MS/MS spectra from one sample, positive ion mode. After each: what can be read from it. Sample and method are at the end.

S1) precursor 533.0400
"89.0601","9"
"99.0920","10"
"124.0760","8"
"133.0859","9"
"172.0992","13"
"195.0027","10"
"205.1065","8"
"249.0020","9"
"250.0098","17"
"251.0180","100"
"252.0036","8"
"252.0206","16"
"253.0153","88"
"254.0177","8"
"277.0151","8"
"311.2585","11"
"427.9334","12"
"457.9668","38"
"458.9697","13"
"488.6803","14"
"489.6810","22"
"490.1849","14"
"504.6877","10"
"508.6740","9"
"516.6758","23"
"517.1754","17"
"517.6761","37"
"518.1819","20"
By mass alone: 133.0859 C6H13O3+, 124.0760 C7H10NO+, 99.0920 C5H11N2+, 89.0601 C4H9O2+. No formula scored well. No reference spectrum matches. Eluted at 715 s.

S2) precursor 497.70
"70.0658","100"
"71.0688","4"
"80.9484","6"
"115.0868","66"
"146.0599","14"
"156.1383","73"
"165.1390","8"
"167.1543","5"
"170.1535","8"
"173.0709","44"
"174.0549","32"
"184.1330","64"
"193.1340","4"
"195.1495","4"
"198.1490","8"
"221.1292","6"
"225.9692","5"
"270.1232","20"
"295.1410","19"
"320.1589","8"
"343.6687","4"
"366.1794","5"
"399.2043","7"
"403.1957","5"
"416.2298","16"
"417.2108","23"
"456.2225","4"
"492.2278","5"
By mass alone: 165.1390 C10H17N2+, 156.1383 C9H18NO+, 115.0868 C5H11N2O+, 70.0658 C4H8N+. No formula scored well. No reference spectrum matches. Eluted at 711 s.

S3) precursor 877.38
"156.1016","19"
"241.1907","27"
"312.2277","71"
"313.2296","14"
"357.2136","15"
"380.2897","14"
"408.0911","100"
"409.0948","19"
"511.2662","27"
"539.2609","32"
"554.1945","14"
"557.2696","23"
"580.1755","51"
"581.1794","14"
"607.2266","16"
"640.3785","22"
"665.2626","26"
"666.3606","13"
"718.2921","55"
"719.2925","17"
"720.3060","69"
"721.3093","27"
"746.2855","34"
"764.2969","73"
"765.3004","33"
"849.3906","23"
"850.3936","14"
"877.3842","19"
No formula scored well. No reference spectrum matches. Eluted at 711 s.

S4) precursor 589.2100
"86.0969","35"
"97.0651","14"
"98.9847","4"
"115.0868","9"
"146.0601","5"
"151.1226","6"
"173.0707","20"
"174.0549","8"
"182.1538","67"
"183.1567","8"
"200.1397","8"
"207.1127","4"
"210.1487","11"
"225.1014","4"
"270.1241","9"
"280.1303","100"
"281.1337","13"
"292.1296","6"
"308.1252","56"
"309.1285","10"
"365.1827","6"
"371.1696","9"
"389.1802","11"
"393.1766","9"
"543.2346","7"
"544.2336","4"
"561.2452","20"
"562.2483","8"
By mass alone: 115.0868 C5H11N2O+, 97.0651 C6H9O+, 86.0969 C5H12N+. No formula scored well. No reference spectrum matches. Eluted at 709 s.

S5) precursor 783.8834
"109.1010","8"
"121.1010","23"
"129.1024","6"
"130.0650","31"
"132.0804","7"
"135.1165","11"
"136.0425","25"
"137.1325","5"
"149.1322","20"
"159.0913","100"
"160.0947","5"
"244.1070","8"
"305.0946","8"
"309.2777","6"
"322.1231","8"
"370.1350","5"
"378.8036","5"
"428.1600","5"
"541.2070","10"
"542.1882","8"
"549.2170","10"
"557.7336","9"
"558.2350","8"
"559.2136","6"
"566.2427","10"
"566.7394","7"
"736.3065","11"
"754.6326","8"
By mass alone: 137.1325 C10H17+, 130.0650 C9H8N+, 129.1024 C6H13N2O+, 121.1010 C9H13+, 109.1010 C8H13+. No formula scored well. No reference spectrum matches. Eluted at 718 s.

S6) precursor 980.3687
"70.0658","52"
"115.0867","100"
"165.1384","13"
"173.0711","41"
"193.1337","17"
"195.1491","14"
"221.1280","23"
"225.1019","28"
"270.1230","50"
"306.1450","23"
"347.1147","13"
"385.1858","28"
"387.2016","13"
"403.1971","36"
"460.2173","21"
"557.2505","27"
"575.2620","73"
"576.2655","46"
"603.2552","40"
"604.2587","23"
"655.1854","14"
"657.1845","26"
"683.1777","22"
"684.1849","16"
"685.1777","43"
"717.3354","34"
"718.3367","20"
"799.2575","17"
By mass alone: 115.0867 C5H11N2O+, 70.0658 C4H8N+. No formula scored well. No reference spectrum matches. Eluted at 708 s.

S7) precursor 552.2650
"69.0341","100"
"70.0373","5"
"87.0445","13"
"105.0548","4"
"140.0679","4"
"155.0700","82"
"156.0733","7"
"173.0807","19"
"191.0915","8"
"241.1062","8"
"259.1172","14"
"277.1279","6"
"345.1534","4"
By mass alone: 87.0445 C4H7O2+, 69.0341 C4H5O+. No formula scored well. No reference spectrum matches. Eluted at 716 s.

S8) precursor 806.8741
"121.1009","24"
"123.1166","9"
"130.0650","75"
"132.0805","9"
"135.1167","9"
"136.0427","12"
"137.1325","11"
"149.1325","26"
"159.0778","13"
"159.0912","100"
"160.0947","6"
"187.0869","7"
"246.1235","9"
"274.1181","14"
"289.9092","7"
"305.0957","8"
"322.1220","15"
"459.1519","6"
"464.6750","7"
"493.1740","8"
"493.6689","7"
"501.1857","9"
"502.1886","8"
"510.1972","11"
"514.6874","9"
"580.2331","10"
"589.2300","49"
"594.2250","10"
By mass alone: 149.1325 C11H17+, 137.1325 C10H17+, 135.1167 C10H15+, 130.0650 C9H8N+, 123.1166 C9H15+. No formula scored well. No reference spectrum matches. Eluted at 708 s.

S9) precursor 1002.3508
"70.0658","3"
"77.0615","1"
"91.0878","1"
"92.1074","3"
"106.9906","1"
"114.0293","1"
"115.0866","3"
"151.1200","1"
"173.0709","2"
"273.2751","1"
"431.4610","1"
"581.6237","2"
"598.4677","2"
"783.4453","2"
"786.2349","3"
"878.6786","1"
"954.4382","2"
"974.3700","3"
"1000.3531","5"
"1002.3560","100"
By mass alone: 115.0866 C5H11N2O+, 70.0658 C4H8N+. No formula scored well. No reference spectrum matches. Eluted at 707 s.

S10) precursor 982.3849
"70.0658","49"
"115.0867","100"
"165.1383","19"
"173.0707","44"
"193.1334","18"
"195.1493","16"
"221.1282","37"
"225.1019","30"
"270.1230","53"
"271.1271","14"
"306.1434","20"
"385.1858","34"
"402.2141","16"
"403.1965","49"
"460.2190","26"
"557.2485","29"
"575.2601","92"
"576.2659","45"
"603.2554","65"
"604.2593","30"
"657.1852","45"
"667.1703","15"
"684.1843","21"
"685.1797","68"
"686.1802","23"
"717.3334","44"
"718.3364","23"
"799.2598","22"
By mass alone: 115.0867 C5H11N2O+, 70.0658 C4H8N+. No formula scored well. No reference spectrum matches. Eluted at 719 s.

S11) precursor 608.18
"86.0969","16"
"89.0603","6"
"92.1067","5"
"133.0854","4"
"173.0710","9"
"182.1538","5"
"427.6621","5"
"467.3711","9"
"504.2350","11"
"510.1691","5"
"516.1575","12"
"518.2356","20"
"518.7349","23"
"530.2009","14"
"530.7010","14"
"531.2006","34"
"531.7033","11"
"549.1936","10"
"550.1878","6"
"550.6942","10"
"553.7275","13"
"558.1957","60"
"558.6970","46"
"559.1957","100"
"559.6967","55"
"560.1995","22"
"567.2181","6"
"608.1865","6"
By mass alone: 89.0603 C4H9O2+, 86.0969 C5H12N+. No formula scored well. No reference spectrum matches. Eluted at 710 s.

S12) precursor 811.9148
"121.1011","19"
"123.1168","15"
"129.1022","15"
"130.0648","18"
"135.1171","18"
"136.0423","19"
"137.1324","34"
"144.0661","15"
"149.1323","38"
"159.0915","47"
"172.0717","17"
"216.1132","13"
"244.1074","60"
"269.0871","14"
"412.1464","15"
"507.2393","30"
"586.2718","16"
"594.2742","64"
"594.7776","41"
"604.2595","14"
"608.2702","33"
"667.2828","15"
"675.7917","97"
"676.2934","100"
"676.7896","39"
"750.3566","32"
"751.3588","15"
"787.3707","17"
By mass alone: 172.0717 C6H10N3O3+, 144.0661 C6H10NO3+, 137.1324 C10H17+, 135.1171 C10H15+, 129.1022 C6H13N2O+, 123.1168 C9H15+, 121.1011 C9H13+. No formula scored well. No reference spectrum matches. Eluted at 720 s.

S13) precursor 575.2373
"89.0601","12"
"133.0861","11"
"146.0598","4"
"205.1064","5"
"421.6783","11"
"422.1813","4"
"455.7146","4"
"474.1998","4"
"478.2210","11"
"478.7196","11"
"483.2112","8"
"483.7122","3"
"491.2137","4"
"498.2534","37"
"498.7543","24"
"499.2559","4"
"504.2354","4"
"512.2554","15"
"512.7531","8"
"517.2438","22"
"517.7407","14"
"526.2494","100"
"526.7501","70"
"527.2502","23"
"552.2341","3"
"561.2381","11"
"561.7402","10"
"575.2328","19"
By mass alone: 133.0861 C6H13O3+, 89.0601 C4H9O2+. No formula scored well. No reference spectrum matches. Eluted at 710 s.

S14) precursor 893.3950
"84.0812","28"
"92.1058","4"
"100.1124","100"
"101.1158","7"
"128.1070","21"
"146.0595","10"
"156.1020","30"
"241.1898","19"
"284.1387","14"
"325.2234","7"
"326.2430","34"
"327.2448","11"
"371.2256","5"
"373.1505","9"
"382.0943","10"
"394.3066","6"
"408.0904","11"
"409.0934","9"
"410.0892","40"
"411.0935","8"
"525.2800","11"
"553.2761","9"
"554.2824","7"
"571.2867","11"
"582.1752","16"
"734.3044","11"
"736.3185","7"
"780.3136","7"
By mass alone: 156.1020 C8H14NO2+, 128.1070 C7H14NO+, 100.1124 C6H14N+, 84.0812 C5H10N+. No formula scored well. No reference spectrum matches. Eluted at 716 s.

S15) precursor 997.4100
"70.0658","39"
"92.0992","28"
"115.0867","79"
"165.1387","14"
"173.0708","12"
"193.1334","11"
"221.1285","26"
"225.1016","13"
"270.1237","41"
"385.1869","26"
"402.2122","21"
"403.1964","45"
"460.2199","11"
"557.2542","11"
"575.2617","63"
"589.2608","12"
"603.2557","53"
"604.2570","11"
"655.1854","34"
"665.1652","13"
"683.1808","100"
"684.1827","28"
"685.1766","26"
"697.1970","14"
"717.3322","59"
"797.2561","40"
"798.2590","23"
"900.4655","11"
By mass alone: 165.1387 C10H17N2+, 115.0867 C5H11N2O+, 70.0658 C4H8N+. No formula scored well. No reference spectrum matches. Eluted at 723 s.

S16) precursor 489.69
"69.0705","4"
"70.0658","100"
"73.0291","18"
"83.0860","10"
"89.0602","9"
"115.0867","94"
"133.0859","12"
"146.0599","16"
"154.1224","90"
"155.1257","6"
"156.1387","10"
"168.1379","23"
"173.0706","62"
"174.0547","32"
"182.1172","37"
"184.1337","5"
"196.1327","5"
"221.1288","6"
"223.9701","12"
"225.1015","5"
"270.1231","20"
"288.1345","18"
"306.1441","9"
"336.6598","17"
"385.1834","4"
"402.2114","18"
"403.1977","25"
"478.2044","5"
By mass alone: 156.1387 C9H18NO+, 133.0859 C6H13O3+, 115.0867 C5H11N2O+, 89.0602 C4H9O2+, 83.0860 C6H11+, 73.0291 C3H5O2+, 70.0658 C4H8N+. No formula scored well. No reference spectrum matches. Eluted at 709 s.

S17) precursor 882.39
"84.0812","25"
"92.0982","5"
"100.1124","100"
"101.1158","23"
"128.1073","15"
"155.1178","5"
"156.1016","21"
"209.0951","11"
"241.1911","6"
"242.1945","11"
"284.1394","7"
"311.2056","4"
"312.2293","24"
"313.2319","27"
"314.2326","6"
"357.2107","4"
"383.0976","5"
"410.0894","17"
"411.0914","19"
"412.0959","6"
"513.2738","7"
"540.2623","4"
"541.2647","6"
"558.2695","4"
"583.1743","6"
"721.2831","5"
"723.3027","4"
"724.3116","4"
By mass alone: 128.1073 C7H14NO+, 100.1124 C6H14N+, 84.0812 C5H10N+. No formula scored well. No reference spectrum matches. Eluted at 707 s.

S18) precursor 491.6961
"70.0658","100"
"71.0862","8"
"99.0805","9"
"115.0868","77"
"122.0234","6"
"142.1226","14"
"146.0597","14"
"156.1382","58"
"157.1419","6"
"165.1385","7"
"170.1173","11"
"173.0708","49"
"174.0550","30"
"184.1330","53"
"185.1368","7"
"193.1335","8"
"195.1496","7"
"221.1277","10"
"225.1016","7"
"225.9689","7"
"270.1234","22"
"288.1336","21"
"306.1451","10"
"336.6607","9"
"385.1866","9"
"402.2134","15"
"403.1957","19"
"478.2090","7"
By mass alone: 142.1226 C8H16NO+, 115.0868 C5H11N2O+, 99.0805 C6H11O+, 71.0862 C5H11+, 70.0658 C4H8N+. No formula scored well. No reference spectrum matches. Eluted at 721 s.

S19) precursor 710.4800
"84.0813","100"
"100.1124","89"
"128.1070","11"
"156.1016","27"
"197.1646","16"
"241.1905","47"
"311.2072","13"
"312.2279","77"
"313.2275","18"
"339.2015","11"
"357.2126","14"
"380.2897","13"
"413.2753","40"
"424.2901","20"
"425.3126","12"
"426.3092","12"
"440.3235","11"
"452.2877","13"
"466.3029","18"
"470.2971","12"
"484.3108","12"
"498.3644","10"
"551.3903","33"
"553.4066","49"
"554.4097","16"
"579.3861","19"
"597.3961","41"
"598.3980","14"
By mass alone: 128.1070 C7H14NO+, 100.1124 C6H14N+, 84.0813 C5H10N+. No formula scored well. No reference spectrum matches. Eluted at 724 s.

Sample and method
Source: Theonella swinhoei
Instrument: Q Exactive
Preparation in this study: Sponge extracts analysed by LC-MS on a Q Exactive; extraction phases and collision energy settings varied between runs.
Material: sponge tissue
Project: Theonella swinhoei (white chemotype)
